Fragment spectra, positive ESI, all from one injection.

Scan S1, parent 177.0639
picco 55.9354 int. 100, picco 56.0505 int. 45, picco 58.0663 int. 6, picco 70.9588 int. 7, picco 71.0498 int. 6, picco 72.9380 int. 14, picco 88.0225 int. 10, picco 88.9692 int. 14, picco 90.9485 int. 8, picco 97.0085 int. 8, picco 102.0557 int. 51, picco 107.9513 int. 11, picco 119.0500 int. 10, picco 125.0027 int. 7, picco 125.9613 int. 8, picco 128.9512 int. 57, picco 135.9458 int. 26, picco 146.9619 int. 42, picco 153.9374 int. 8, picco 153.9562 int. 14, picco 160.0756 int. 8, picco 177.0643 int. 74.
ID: Ion formula C7H10N2NaO2+; adduct and structure open. Another ion of the same compound would help confirm this. Some main peaks are unassigned, so the spectrum may be mixed. tR 4.3 min.

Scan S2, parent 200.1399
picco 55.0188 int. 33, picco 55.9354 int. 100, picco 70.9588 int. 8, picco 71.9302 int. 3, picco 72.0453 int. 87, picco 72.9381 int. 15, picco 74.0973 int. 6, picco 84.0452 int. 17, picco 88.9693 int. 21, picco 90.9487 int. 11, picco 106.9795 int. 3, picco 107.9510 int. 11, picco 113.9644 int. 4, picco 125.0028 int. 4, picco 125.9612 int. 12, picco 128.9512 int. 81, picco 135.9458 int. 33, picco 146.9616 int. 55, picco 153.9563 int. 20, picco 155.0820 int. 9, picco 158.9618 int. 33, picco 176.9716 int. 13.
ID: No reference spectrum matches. No formula scored well. Small ions: 84.0452 C4H6NO+, 74.0973 C4H12N+, 72.0453 C3H6NO+, 55.0188 C3H3O+. tR 4.3 min.

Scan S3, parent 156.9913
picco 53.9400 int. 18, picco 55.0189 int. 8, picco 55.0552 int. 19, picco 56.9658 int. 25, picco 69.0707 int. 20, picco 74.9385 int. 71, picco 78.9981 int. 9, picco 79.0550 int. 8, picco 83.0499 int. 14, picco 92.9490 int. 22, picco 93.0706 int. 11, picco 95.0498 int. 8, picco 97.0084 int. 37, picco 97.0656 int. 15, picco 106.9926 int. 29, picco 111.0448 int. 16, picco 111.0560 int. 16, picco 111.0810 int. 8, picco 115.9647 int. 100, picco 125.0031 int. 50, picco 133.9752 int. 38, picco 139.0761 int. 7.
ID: Likely inorganic or metal-containing ion. (p = 0.80). tR 4.3 min.

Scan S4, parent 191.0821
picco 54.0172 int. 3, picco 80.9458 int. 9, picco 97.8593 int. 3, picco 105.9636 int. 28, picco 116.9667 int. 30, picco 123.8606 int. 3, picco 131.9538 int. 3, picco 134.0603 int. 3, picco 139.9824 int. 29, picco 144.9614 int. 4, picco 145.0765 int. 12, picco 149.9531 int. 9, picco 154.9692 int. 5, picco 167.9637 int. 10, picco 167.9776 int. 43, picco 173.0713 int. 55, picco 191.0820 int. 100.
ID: Ion formula C10H11N2O2+; adduct and structure open. A better scan would help confirm this. tR 4.4 min.

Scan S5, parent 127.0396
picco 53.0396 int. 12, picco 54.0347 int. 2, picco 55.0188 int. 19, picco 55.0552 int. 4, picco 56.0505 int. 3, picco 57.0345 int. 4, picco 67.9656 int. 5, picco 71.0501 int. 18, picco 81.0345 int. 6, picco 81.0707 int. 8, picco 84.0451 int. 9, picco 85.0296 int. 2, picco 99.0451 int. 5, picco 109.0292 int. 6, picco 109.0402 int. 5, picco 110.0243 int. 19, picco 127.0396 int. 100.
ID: Ion formula C6H7O3+; adduct and structure open. Likely class: Pyrans. (p = 1.00). tR 4.4 min.
Peak formulas, by exact mass: 53.0396 C4H5+ loss of C2H2O3; 55.0188 C3H3O+ loss of C3H4O2; 55.0552 C4H7+ loss of C2O3; 57.0345 C3H5O+ loss of C3H2O2; 71.0501 C4H7O+ loss of C2O2; 81.0345 C5H5O+ loss of CH2O2; 85.0296 C4H5O2+ loss of C2H2O; 99.0451 C5H7O2+ loss of CO; 109.0292 C6H5O2+ loss of H2O; 127.0396 precursor

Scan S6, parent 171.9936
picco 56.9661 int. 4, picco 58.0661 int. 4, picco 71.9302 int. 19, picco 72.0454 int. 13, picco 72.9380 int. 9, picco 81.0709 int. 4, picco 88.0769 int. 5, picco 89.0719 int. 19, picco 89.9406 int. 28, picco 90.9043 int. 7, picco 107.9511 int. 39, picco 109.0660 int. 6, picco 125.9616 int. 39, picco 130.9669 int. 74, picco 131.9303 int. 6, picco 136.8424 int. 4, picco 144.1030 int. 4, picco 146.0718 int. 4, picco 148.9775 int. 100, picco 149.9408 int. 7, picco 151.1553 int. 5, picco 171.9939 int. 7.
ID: Likely inorganic or metal-containing ion. (p = 0.80). tR 4.4 min.

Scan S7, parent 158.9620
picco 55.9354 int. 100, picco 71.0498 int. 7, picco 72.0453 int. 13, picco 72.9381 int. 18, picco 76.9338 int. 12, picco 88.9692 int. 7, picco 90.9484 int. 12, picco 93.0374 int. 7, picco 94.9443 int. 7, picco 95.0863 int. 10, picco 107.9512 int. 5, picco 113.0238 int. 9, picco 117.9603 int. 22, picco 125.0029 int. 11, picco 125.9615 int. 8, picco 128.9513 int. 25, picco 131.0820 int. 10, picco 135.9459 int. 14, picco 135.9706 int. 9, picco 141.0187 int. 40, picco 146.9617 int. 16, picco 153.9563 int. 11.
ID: Probably not a sample metabolite as such: iron adduct ion, FeC3H5NO3+. (p = 0.97). tR 4.4 min.

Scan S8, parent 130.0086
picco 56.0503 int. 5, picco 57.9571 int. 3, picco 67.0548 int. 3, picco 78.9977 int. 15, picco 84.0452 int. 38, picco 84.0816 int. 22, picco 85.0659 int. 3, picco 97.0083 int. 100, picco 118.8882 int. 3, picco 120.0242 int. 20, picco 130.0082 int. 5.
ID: Probably not a sample metabolite as such: aluminium adduct ion, AlC3H5NO3+. (p = 0.52). tR 4.4 min.

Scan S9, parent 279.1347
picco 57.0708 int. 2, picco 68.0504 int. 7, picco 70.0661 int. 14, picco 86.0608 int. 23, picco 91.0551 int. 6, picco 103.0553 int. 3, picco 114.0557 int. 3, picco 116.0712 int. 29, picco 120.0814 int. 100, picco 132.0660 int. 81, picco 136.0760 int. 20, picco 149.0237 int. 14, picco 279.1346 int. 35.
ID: [M+H]+ of C14H18N2O4; probably tyrosyl-proline, NC(Cc1ccc(O)cc1)C(=O)N1CCCC1C(=O)O or a near isomer. (p = 0.71). tR 4.5 min.
Peak formulas, by exact mass: 68.0504 C4H6N+; 70.0661 C4H8N+; 86.0608 C4H8NO+ loss of C10H11NO3; 91.0551 C7H7+ loss of C7H12N2O4; 116.0712 C5H10NO2+ loss of C9H9NO2; 120.0814 C8H10N+ loss of C6H9NO4; 132.0660 C5H10NO3+ loss of C9H9NO; 136.0760 C8H10NO+ loss of C6H9NO3; 149.0237 C8H5O3+ loss of C6H14N2O; 279.1346 precursor
Chance of each structure for C14H18N2O4 [M+H]+: 0.32 tyrosyl-proline, NC(Cc1ccc(O)cc1)C(=O)N1CCCC1C(=O)O; 0.12 NC(Cc1ccccc1)C(=O)N1CC(O)CC1C(=O)O; 0.56 something else

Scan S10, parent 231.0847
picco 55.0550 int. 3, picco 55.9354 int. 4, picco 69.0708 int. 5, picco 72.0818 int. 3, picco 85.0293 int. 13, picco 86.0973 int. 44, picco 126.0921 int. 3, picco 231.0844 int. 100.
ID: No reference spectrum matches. No formula scored well. Small ions: 126.0921 C7H12NO+, 72.0818 C4H10N+, 69.0708 C5H9+, 55.0550 C4H7+. tR 4.5 min.

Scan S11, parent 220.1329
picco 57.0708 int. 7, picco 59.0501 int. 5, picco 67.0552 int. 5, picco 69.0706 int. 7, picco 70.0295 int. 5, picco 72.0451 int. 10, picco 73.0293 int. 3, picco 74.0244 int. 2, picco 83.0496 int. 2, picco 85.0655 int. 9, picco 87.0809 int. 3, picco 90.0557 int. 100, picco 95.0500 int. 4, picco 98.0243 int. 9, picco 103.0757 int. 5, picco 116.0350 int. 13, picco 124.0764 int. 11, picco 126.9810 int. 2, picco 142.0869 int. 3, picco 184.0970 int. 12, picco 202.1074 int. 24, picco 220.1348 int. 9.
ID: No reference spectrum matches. Tentative formulas, best first: C13H18NO2+, score 0.24. Small ions: 124.0764 C7H10NO+, 98.0243 C4H4NO2+, 90.0557 C3H8NO2+, 85.0655 C5H9O+, 72.0451 C3H6NO+, 70.0295 C3H4NO+, 69.0706 C5H9+, 59.0501 C3H7O+, 57.0708 C4H9+. tR 4.5 min.

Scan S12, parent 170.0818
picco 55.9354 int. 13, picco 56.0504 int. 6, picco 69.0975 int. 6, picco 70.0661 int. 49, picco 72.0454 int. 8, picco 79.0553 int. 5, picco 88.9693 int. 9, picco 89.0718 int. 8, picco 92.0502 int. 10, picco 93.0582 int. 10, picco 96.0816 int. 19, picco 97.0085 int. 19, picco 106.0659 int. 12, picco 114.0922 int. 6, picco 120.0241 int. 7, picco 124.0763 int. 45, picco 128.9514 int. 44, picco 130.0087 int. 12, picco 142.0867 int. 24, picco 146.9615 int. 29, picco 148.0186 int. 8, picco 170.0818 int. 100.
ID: Tentative composition C8H12NO3+. (p = 0.71). tR 4.5 min.
Peak formulas, by exact mass: 56.0504 C3H6N+ loss of C5H6O3; 70.0661 C4H8N+ loss of C4H4O3; 72.0454 C3H6NO+ loss of C5H6O2; 79.0553 C6H7+ loss of C2H5NO3; 92.0502 C6H6N+ loss of C2H6O3; 93.0582 C6H7N+•; 96.0816 C6H10N+ loss of C2H2O3; 106.0659 C7H8N+ loss of CH2O2 + H2O; 114.0922 C6H12NO+ loss of C2O2; 124.0763 C7H10NO+ loss of CH2O2; 142.0867 C7H12NO2+ loss of CO; 170.0818 precursor

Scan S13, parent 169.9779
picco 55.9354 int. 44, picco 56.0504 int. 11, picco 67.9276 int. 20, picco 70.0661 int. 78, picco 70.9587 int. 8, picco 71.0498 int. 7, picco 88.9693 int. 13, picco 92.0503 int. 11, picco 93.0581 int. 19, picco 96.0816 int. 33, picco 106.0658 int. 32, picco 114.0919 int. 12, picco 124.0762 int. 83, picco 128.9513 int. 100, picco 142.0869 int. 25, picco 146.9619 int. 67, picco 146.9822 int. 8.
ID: Probably not a sample metabolite as such: iron adduct ion, FeC4H6N2O2+. (p = 0.83). tR 4.5 min.

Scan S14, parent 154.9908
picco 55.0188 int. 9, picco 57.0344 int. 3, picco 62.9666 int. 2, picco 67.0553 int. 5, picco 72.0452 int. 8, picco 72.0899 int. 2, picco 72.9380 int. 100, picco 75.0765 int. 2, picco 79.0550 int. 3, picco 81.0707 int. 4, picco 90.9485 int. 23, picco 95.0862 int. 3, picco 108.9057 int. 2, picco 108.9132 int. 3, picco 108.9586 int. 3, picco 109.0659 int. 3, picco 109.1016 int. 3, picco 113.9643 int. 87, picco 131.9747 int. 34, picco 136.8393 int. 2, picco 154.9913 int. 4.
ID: Likely inorganic or metal-containing ion. (p = 0.80). tR 4.5 min.

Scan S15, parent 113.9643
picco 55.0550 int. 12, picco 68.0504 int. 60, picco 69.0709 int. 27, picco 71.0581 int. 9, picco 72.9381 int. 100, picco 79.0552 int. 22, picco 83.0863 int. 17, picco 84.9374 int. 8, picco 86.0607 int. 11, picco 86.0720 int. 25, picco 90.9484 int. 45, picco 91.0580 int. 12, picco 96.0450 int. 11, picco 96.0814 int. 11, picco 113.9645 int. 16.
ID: Probably not a sample metabolite as such: iron adduct ion, FeC2H4NO+. (p = 0.97). tR 4.5 min.

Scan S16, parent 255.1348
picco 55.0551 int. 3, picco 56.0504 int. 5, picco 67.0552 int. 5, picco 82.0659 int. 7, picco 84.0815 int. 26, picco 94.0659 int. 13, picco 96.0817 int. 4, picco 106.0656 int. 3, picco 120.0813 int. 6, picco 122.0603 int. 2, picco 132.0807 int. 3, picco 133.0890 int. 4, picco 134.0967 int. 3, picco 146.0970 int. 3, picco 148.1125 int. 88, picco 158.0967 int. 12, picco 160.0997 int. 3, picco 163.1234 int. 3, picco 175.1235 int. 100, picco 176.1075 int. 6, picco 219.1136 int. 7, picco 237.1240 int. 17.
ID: [M+H]+ of C12H18N2O4, probably pyrraline, NC(CCCCn1c(C=O)ccc1CO)C(=O)O. Likely class: Carboxylic acids and derivatives. (p = 0.70). tR 4.5 min.
Peak formulas, by exact mass: 56.0504 C3H6N+ loss of C9H13NO4; 67.0552 C5H7+ loss of C7H12N2O4; 82.0659 C5H8N+ loss of C7H11NO4; 84.0815 C5H10N+ loss of C7H9NO4; 94.0659 C6H8N+ loss of C6H11NO4; 96.0817 C6H10N+ loss of C6H9NO4; 120.0813 C8H10N+ loss of C4H9NO4; 148.1125 C10H14N+ loss of C2H5NO4; 158.0967 C11H12N+ loss of CH7NO4; 175.1235 C11H15N2+ loss of CH4O4; 176.1075 C11H14NO+ loss of CH5NO3; 219.1136 C12H15N2O2+ loss of 2 H2O; 237.1240 C12H17N2O3+ loss of H2O
Chance of each structure for C12H18N2O4 [M+H]+: 0.70 pyrraline, NC(CCCCn1c(C=O)ccc1CO)C(=O)O; 0.04 NC(CCCCc1cc(CO)[nH]c1C=O)C(=O)O; 0.26 something else

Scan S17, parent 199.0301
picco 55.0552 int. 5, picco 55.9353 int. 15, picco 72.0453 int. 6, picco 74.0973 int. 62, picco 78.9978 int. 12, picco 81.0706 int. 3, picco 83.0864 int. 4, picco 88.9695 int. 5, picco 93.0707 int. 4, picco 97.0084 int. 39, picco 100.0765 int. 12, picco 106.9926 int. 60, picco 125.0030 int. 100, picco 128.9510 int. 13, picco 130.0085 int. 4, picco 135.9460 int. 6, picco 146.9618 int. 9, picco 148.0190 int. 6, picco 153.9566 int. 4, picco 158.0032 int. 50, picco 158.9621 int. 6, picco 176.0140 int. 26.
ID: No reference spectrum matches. No formula scored well. Small ions: 72.0453 C3H6NO+. tR 4.5 min.

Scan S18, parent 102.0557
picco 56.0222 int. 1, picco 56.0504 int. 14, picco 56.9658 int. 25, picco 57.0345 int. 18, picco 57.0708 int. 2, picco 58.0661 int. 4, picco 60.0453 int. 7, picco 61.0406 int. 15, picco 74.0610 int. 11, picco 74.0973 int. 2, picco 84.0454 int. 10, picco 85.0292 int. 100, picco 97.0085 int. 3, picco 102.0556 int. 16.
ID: C4H8NO2+; most likely C4H7NO2 as [M+H]+. No structure assigned. (p = 0.74). tR 4.6 min.
Peak formulas, by exact mass: 56.0504 C3H6N+ loss of CH2O2; 57.0345 C3H5O+ loss of CH3NO; 60.0453 C2H6NO+ loss of C2H2O; 74.0610 C3H8NO+ loss of CO; 84.0454 C4H6NO+ loss of H2O; 85.0292 C4H5O2+ loss of NH3; 102.0556 precursor
Chance of each structure for C4H7NO2 [M+H]+: 0.27 Acetoacetamide, CC(=O)CC(N)=O; 0.73 something else

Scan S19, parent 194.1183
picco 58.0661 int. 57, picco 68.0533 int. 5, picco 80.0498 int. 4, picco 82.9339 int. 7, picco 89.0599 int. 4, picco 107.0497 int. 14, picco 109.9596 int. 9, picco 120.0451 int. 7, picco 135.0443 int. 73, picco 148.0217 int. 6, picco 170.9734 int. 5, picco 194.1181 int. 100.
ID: [M]+ of C11H16NO2; best candidate, uncertain: (4-carboxyphenyl)methyl-trimethylazanium, C[N+](C)(C)Cc1ccc(C(=O)O)cc1. (p = 0.55). tR 4.6 min.
Peak formulas, by exact mass: 58.0661 C3H8N+ loss of C8H8O2; 80.0498 C5H6N+ loss of C6H10O2; 107.0497 C7H7O+ loss of C4H9NO; 120.0451 C7H6NO+ loss of C4H10O; 135.0443 C8H7O2+ loss of C3H9N; 194.1181 precursor
Chance of each structure for C11H16NO2 [M]+: 0.55 (4-carboxyphenyl)methyl-trimethylazanium, C[N+](C)(C)Cc1ccc(C(=O)O)cc1; 0.06 (3-carboxyphenyl)methyl-trimethylazanium, C[N+](C)(C)Cc1cccc(C(=O)O)c1; 0.39 something else

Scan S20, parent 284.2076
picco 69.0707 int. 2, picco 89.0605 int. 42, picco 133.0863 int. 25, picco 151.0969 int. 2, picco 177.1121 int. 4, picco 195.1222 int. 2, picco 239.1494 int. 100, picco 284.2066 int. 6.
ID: [M+NH4]+ of C12H26O6; best candidate, uncertain: 3,6,9,12,15-Pentaoxaheptadecan-1-ol, CCOCCOCCOCCOCCOCCO. Likely class: Organooxygen compounds. (p = 0.54). tR 4.6 min.
Peak formulas, by exact mass: 89.0605 C4H9O2+ loss of C8H21NO4; 133.0863 C6H13O3+ loss of C6H17NO3; 239.1494 C10H23O6+ loss of C2H7N; 284.2066 precursor
Chance of each structure for C12H26O6 [M+NH4]+: 0.54 3,6,9,12,15-Pentaoxaheptadecan-1-ol, CCOCCOCCOCCOCCOCCO; 0.46 something else

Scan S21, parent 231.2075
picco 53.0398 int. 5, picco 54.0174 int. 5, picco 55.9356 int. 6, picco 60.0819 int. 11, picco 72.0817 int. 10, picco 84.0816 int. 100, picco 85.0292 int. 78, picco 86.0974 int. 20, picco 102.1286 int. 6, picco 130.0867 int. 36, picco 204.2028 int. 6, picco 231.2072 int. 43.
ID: Tentative composition C12H27N2O2+. The call may need more than this one scan. (p = 0.84). tR 4.6 min.
Peak formulas, by exact mass: 53.0398 C4H5+ loss of C8H22N2O2; 60.0819 C3H10N+ loss of C9H17NO2; 72.0817 C4H10N+ loss of C8H17NO2; 84.0816 C5H10N+ loss of C7H17NO2; 85.0292 C4H5O2+ loss of C8H22N2; 86.0974 C5H12N+ loss of C7H15NO2; 102.1286 C6H16N+ loss of C6H11NO2; 130.0867 C6H12NO2+ loss of C6H15N; 231.2072 precursor
Chance of each structure for C12H26N2O2 [M+H]+: 0.15 2-amino-6-(dipropylamino)hexanoic acid, CCCN(CCC)CCCCC(N)C(=O)O; 0.14 2-amino-6-(hexylamino)hexanoic acid, CCCCCCNCCCCC(N)C(=O)O; 0.71 something else

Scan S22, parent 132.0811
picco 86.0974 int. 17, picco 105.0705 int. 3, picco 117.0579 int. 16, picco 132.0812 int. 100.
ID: Ion formula C9H10N+; adduct and structure open. Likely class: Indoles and derivatives. A better scan would help confirm this. (p = 0.98). tR 4.6 min.
Peak formulas, by exact mass: 105.0705 C8H9+ loss of HCN; 117.0579 C8H7N+•; 132.0812 precursor

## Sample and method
Acquired on: Q Exactive
Preparation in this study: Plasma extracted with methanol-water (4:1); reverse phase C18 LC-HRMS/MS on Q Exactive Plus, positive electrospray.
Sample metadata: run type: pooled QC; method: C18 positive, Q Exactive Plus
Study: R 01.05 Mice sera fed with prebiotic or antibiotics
